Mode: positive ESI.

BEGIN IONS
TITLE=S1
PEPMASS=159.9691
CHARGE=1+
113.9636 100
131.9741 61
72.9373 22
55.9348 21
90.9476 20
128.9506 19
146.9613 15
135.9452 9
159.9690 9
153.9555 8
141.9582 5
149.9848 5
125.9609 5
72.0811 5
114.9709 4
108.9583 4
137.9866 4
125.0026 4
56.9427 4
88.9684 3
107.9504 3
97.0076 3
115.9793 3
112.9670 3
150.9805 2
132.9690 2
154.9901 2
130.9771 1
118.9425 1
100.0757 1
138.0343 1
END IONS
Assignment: Likely inorganic or metal-containing ion. Eluted at 0.7 min.

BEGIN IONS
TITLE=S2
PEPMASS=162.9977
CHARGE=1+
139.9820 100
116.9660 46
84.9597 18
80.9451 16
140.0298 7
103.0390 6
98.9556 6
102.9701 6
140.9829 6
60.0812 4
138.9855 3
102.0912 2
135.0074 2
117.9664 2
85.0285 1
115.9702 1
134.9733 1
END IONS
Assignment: Likely inorganic or metal-containing ion. A better scan would help confirm this. Eluted at 0.7 min.

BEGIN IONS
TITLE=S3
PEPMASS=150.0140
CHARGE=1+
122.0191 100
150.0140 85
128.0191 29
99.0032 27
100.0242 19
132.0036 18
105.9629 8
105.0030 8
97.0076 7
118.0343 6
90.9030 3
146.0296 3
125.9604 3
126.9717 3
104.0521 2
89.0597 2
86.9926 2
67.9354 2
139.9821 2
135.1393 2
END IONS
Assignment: Losses from the precursor: H2O to 132.0036, CO to 122.0191. Formula: undetermined. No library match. Eluted at 0.7 min.

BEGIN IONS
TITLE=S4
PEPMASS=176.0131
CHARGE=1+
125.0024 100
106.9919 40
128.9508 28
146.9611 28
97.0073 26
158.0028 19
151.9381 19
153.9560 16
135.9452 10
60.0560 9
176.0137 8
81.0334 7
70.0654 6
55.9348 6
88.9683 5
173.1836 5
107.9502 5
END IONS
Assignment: Likely inorganic or metal-containing ion. A better scan would help confirm this. Eluted at 0.7 min.

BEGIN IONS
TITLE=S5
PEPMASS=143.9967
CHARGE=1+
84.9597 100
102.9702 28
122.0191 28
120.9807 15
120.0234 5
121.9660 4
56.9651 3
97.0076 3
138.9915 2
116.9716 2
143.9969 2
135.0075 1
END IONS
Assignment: Likely inorganic or metal-containing ion. Eluted at 0.7 min.

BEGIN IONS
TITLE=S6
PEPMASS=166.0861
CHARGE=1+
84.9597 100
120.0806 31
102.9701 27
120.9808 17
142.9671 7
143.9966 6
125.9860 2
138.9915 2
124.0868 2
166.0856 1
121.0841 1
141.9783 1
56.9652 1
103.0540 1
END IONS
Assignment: Ion formula C9H12NO2+; adduct and structure open. Much of the strong signal is not assigned to this ion. Eluted at 0.8 min.

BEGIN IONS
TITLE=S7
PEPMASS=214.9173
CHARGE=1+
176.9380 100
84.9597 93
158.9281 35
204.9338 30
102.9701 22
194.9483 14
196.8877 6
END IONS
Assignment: Likely inorganic or metal-containing ion. Eluted at 0.8 min.

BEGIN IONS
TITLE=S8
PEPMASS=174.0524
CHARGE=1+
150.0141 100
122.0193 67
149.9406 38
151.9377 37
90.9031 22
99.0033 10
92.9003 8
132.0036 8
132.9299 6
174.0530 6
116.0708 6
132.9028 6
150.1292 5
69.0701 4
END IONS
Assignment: Tentative composition C8H9NNaO2+. Another ion of the same compound would help confirm this. Much of the strong signal is not assigned to this ion. Eluted at 0.8 min.

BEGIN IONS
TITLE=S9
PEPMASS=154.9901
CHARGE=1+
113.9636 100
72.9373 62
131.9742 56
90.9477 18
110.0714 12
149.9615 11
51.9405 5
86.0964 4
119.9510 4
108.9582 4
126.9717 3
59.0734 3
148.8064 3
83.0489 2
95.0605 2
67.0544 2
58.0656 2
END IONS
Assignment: Likely inorganic or metal-containing ion. Eluted at 0.8 min.

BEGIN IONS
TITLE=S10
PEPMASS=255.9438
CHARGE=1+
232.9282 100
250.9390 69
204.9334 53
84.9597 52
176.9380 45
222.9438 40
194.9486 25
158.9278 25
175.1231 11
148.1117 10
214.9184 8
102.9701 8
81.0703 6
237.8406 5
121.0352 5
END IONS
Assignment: Likely inorganic or metal-containing ion. Eluted at 0.8 min.

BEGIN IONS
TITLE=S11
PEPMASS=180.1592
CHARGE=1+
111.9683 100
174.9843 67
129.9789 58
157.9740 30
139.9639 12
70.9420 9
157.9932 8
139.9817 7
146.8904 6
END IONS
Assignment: Likely inorganic or metal-containing ion. Eluted at 0.9 min.

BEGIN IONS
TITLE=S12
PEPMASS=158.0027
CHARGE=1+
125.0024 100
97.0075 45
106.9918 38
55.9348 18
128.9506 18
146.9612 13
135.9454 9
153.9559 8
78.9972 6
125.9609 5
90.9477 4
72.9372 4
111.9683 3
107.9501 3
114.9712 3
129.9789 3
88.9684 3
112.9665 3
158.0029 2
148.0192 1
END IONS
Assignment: Likely inorganic or metal-containing ion. A better scan would help confirm this. Eluted at 0.9 min.

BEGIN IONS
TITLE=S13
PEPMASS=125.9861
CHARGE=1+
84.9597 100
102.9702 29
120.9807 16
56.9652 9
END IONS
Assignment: Probably not a sample metabolite as such: calcium adduct ion, CaC3H4NO2+. Eluted at 0.9 min.

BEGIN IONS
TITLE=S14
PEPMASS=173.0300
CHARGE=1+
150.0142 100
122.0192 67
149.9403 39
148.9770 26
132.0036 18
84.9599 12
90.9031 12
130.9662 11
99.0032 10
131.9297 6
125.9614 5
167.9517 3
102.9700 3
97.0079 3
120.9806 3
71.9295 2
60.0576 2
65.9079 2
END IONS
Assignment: Likely inorganic or metal-containing ion. A better scan would help confirm this. Eluted at 0.9 min.

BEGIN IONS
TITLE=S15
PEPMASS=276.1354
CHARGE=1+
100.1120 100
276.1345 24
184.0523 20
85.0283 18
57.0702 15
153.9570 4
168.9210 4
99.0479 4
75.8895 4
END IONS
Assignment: Small ions: 100.1120 C6H14N+, 85.0283 C4H5O2+, 57.0702 C4H9+. Tentative formulas, best first: C12H23NO4P+ (score 0.33, explains 59%). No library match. Eluted at 1.0 min.

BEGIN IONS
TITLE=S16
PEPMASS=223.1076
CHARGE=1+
120.0807 100 C8H10N+
166.0862 52 C9H12NO2+ (C2H3NO lost)
155.9746 33
200.9723 26
177.1023 22 C10H13N2O+ (CH2O2 lost)
177.9567 20
156.9828 10
132.9588 8
176.9805 5
137.9638 4
174.9935 4
121.0839 3
199.9958 3
178.1230 3
223.1095 2 C11H15N2O3+ (precursor)
182.9619 2
84.9599 2
END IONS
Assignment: [M+H]+ of C11H14N2O3; a weak lead is Glycyl-phenylalanine, NCC(=O)NC(Cc1ccccc1)C(=O)O or something close to it. Class: Carboxylic acids and derivatives. Eluted at 1.0 min.
Structure candidates for C11H14N2O3 [M+H]+, most likely first: 66% Glycyl-phenylalanine, NCC(=O)NC(Cc1ccccc1)C(=O)O; 34% other

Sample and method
Organism: Homo sapiens
Mass spectrometer: Q Exactive
Sample: material: serum (NIST SRM 1950); dose: dilution factor 5; method: Kinetex 2.6 um C18; extract: 80% ethanol
Title: NIST Standard Reference Material Human Serum - Column Comparability
